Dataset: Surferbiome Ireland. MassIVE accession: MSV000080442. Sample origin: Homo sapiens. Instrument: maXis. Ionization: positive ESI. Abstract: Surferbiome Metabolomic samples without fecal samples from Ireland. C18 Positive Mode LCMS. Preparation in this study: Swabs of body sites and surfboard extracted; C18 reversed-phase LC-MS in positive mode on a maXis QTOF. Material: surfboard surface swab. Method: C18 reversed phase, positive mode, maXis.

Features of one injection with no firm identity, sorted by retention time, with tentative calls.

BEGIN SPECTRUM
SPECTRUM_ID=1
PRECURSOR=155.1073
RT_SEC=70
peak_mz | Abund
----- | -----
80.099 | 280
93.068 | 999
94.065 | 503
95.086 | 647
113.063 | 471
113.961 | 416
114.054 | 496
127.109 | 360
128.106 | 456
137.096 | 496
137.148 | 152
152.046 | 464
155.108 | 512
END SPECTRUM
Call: C9H15O2+; most likely C9H14O2 as [M+H]+. No structure assigned. Some main peaks are unassigned, so the spectrum may be mixed.

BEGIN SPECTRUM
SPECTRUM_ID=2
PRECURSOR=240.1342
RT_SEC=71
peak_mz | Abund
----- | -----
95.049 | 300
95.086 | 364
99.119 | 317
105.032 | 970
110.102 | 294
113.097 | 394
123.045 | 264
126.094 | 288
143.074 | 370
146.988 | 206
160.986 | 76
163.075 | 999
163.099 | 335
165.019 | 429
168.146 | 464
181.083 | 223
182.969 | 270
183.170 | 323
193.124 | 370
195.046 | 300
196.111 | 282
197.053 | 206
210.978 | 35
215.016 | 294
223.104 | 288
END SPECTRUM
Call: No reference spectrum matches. No confident formula. Low-mass fragments fit 113.097 C7H13O+, 95.086 C7H11+.

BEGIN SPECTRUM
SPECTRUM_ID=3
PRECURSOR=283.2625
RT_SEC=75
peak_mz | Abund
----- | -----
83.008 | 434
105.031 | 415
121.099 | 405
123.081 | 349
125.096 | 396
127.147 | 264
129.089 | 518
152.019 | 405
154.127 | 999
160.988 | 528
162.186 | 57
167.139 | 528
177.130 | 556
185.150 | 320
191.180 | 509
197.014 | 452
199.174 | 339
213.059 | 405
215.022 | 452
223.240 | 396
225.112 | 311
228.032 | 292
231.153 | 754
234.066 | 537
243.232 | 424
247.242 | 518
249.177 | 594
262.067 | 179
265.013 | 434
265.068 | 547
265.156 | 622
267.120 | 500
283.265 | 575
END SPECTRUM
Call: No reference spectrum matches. No confident formula. Precursor loses 2 H2O to 247.242, C2H4O2 to 223.240. Low-mass fragments fit 127.147 C9H19+.

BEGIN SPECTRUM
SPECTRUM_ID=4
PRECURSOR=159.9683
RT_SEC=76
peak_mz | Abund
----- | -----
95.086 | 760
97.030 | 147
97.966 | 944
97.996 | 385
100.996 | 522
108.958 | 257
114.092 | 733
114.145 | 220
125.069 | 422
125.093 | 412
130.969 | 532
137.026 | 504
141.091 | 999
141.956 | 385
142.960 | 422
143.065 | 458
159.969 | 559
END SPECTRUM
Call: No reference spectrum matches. No confident formula.

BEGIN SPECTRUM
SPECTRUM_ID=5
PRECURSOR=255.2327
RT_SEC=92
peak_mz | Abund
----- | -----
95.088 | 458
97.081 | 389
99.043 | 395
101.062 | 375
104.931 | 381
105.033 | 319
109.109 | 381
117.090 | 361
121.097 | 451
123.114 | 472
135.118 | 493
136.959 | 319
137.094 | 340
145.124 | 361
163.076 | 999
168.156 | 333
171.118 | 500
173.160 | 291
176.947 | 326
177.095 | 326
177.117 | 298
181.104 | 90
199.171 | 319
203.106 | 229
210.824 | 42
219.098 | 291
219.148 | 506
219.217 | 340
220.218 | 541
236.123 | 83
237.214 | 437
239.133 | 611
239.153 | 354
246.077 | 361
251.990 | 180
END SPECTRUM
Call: Best ion formula, uncertain: C16H31O2+. Some main peaks are unassigned, so the spectrum may be mixed.

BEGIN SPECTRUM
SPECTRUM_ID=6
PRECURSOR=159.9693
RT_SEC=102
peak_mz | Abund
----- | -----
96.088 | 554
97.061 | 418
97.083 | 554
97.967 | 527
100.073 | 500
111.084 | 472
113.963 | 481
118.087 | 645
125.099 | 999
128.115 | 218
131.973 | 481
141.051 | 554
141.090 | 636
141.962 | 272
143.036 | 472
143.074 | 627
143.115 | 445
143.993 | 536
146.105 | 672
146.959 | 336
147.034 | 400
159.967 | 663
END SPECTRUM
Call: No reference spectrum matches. No confident formula. Precursor loses CO to 131.973, CH2O2 to 113.963.

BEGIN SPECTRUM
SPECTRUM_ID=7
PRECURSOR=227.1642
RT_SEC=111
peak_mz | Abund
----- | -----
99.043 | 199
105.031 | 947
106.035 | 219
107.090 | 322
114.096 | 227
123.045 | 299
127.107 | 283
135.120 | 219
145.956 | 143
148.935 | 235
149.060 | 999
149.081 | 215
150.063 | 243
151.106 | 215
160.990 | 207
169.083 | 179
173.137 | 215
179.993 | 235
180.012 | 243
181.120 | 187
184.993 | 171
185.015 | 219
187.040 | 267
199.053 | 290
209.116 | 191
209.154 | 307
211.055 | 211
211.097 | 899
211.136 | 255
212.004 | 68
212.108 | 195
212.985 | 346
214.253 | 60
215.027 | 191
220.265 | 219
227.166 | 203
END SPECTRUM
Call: Best ion formula, uncertain: C13H23O3+. Some main peaks are unassigned, so the spectrum may be mixed.

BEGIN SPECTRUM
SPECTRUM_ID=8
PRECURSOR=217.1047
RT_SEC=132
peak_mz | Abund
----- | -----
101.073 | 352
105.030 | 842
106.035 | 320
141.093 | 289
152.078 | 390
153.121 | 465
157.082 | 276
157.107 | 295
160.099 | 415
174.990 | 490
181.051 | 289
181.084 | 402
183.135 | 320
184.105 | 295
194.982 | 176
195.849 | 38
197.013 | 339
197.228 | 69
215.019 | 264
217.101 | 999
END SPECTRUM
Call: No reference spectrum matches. No confident formula. Precursor loses 2 H2O to 181.084, C2H4O2 to 157.082.

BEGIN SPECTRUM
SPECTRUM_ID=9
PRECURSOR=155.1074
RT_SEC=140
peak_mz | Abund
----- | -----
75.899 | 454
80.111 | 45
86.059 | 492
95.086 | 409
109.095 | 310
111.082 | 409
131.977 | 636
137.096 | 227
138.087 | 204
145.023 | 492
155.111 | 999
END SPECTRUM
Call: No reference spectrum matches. No confident formula. Precursor loses H2O to 137.096, C2H4O2 to 95.086. Low-mass fragments fit 95.086 C7H11+.

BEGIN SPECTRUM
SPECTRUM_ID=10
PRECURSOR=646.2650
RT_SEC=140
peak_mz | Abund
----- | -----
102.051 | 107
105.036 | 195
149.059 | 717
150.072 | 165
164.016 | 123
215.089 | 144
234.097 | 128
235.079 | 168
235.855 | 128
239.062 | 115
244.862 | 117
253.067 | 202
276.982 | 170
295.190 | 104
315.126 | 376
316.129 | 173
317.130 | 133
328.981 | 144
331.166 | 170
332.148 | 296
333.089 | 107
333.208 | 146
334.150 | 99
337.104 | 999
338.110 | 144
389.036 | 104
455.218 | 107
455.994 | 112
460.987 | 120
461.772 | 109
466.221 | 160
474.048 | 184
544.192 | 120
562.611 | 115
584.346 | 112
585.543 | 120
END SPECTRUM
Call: Best ion formula, uncertain: C36H40NO10+. Another ion of the same compound would help confirm this.

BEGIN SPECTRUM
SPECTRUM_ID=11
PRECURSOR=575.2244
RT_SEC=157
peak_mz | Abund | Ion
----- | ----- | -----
149.061 | 78 | C9H9O2+
201.117 | 94 | 
203.069 | 96 | C12H11O3+
225.103 | 93 | 
233.078 | 225 | C11H14NaO4+
260.094 | 71 | 
261.109 | 224 | C13H18NaO4+
263.136 | 103 | 
277.075 | 73 | 
283.022 | 99 | 
299.161 | 73 | C17H24NaO3+
312.211 | 68 | 
315.133 | 73 | 
316.139 | 68 | 
325.062 | 88 | 
330.395 | 78 | 
336.282 | 68 | 
337.101 | 500 | 
337.161 | 73 | 
337.782 | 71 | 
338.104 | 147 | 
350.987 | 76 | 
363.168 | 68 | 
363.252 | 70 | 
365.136 | 999 | C20H22NaO5+
366.135 | 303 | 
367.137 | 76 | 
371.075 | 91 | 
377.981 | 98 | 
391.085 | 86 | 
424.001 | 86 | 
426.021 | 83 | 
443.097 | 106 | 
486.165 | 113 | 
496.054 | 109 | 
512.161 | 101 | 
END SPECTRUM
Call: C31H36NaO9+; most likely C31H36O9 as [M+Na]+. No structure assigned. A better scan would help confirm this. Estimated probability 0.71.

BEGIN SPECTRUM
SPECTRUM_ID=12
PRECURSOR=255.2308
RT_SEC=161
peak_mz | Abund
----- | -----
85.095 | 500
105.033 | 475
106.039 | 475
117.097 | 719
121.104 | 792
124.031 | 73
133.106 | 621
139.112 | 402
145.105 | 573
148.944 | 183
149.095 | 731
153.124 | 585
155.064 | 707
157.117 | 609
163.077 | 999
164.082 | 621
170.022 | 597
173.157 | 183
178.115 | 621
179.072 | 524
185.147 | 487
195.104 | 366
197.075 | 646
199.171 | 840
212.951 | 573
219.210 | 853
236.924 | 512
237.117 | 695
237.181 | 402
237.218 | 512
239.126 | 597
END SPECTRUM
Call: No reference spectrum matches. No confident formula. Precursor loses 2 H2O to 219.210. Low-mass fragments fit 139.112 C9H15O+.

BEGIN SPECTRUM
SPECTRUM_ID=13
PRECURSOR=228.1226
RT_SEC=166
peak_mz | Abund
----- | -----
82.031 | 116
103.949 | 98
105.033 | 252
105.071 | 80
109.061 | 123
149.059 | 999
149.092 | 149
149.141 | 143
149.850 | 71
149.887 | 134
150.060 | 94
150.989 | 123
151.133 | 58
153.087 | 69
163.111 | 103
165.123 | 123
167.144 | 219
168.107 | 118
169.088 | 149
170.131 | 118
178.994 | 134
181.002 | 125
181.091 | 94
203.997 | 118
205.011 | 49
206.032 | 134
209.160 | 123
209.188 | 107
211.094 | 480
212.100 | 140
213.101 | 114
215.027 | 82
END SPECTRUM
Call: Best ion formula, uncertain: C11H18NO4+.

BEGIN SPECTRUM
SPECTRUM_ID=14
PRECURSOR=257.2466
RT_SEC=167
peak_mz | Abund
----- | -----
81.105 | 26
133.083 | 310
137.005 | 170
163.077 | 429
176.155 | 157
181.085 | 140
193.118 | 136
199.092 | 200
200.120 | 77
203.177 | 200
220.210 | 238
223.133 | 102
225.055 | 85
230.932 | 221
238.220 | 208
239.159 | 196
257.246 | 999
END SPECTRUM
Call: Best ion formula, uncertain: C16H33O2+. A better scan would help confirm this. Some main peaks are unassigned, so the spectrum may be mixed.

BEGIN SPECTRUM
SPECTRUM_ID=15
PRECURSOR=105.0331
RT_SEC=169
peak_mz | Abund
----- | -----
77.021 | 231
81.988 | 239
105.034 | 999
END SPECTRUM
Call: Best ion formula, uncertain: C7H5O+. May be an in-source fragment.
